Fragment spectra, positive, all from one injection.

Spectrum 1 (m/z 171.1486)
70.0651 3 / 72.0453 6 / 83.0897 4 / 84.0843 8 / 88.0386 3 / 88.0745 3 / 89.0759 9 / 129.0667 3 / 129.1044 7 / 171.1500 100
Likely formula C9H18N2O ([M+H]+, ion C9H19N2O+). It comes off at 1075 s.

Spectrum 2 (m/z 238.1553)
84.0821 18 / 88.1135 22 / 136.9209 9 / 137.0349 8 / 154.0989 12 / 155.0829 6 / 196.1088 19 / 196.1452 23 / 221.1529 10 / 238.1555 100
Tentative composition C12H20N3O2+. This ion alone may not settle the call. It comes off at 1077 s.

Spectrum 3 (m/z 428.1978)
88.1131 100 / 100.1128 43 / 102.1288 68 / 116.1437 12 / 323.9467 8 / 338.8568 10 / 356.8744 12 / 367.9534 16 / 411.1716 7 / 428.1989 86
Fragments with one fitting formula: 116.1437 C7H18N+, 100.1128 C6H14N+. It comes off at 1015 s.

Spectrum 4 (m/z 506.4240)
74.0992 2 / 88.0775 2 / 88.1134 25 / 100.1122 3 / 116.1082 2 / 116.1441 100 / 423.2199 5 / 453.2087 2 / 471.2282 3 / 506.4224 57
Fragments with one fitting formula: 116.1441 C7H18N+. Candidate ion formulas, none certain: C28H60NO4S+ (score 0.12, explains 44%). It comes off at 1006 s.

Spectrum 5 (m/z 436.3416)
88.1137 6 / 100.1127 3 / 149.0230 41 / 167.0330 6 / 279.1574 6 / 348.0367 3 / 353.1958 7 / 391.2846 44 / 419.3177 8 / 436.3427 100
Tentative composition C26H46NO4+. This ion alone may not settle the call. Confidence 0.61. It comes off at 999 s.
Annotated peaks: 149.0230: C8H5O3+ | 167.0330: C8H7O4+ | 391.2846: C24H39O4+ loss of C2H7N | 419.3177: C26H43O4+ loss of NH3 | 436.3427: C26H46NO4+ (precursor)

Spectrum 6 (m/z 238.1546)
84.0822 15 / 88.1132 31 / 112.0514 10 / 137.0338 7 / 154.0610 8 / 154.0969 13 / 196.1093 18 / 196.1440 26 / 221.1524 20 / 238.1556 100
Tentative composition C12H20N3O2+. This ion alone may not settle the call. Confidence 0.73. It comes off at 984 s.
Annotated peaks: 112.0514: C4H6N3O+ | 137.0338: C6H5N2O2+ | 154.0610: C6H8N3O2+ loss of C6H12 | 154.0969: C7H12N3O+ loss of C5H8O | 196.1440: C10H18N3O+ loss of C2H2O | 221.1524: C12H19N3O+• | 238.1556: C12H20N3O2+ (precursor)

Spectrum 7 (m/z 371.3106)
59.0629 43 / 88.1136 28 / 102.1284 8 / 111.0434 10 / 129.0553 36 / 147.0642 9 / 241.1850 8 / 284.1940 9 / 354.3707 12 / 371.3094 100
Fragments with one fitting formula: 129.0553 C6H9O3+, 102.1284 C6H16N+. It comes off at 1054 s.

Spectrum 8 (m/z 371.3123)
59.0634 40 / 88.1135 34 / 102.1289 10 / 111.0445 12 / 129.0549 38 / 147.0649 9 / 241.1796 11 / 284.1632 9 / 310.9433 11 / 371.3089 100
Fragments with one fitting formula: 129.0549 C6H9O3+, 111.0445 C6H7O2+. It comes off at 991 s.

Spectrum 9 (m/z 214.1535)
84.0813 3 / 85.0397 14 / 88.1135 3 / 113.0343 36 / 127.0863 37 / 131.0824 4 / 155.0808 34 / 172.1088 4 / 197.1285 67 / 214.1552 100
Tentative composition C10H20N3O2+. Confidence 0.74. It comes off at 1076 s.
Annotated peaks: 84.0813: C5H10N+ | 85.0397: C3H5N2O+ | 113.0343: C4H5N2O2+ | 127.0863: C6H11N2O+ loss of C4H9NO | 131.0824: C5H11N2O2+ loss of C5H9N | 155.0808: C7H11N2O2+ loss of C3H9N | 172.1088: C7H14N3O2+ loss of C3H6 | 197.1285: C10H17N2O2+ loss of NH3 | 214.1552: C10H20N3O2+ (precursor)

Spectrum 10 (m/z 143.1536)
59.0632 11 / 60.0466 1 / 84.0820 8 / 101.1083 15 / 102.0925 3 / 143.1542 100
Likely formula C8H18N2 ([M+H]+, ion C8H19N2+). It comes off at 1069 s.

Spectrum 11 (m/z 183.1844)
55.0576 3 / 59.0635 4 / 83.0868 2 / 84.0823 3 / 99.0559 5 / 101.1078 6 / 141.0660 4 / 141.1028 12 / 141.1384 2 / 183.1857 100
Likely formula C11H22N2 ([M+H]+, ion C11H23N2+). It comes off at 1012 s.

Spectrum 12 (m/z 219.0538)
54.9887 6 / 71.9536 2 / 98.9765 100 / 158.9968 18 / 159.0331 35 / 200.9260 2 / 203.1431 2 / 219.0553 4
Reads as metal adduct ion. Confidence 0.60. It comes off at 1065 s.

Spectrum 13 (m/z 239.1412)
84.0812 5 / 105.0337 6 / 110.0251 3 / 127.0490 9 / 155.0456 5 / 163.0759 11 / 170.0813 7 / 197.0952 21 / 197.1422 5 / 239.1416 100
Losses from the precursor: C3H6 to 197.0952. Fragments with one fitting formula: 84.0812 C5H10N+. Commonly read as 84.0812 (lysine or pipecolate immonium), though other structures fit. It comes off at 1071 s.

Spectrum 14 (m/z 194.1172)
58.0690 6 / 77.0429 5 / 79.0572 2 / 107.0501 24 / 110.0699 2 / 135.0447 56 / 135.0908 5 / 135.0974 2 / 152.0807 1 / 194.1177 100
Composition C11H16NO2+; not identified further. This scan alone may not settle the call. Confidence 0.97. It comes off at 1070 s.
Annotated peaks: 107.0501: C7H7O+ loss of C4H9NO | 135.0447: C8H7O2+ loss of C3H9N | 194.1177: C11H16NO2+ (precursor)

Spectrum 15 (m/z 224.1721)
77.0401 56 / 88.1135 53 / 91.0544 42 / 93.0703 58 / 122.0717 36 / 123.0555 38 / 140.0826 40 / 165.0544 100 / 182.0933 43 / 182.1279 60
Unknown. It comes off at 1071 s.

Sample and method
Source: Homo sapiens
Material: plasma
Method: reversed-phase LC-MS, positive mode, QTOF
Treatment: peak exercise
Clinical group: healthy control
Data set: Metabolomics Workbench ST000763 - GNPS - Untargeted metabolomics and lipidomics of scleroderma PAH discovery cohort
